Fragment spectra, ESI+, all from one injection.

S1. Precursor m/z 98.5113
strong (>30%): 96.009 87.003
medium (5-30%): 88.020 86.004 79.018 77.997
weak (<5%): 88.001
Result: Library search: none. No formula scored well. It comes off at 0.5 min.

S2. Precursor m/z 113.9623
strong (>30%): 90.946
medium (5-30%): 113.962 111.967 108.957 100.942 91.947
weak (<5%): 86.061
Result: Likely inorganic or metal-containing ion. A better scan would help confirm this. It comes off at 0.7 min.

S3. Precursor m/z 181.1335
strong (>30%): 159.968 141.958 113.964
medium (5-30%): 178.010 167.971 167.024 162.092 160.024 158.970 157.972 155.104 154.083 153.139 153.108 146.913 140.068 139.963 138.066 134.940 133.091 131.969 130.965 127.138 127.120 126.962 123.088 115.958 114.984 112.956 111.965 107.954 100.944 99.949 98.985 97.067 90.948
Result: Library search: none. No formula scored well. Precursor loses CO to 153.139. Small ions: 153.139 C9H17N2+. It comes off at 0.8 min.

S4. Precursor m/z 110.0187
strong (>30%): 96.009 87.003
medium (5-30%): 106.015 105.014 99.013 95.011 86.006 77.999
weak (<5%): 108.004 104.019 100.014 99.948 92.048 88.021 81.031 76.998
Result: Likely magnesium adduct ion: MgC2H7O2Na+. A better scan would help confirm this. It comes off at 2.3 min.

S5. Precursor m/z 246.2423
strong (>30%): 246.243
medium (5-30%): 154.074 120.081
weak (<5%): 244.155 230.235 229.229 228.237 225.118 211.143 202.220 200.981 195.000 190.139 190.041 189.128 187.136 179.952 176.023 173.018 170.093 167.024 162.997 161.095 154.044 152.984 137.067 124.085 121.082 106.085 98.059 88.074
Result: Ion formula probably C14H32NO2+. A better scan would help confirm this. It comes off at 3.0 min.

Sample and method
Mass spectrometer: maXis 4G
Sample metadata: run type: blank
Study: AMG Bloom Attack
Keywords: bacteria, cultures, bloom
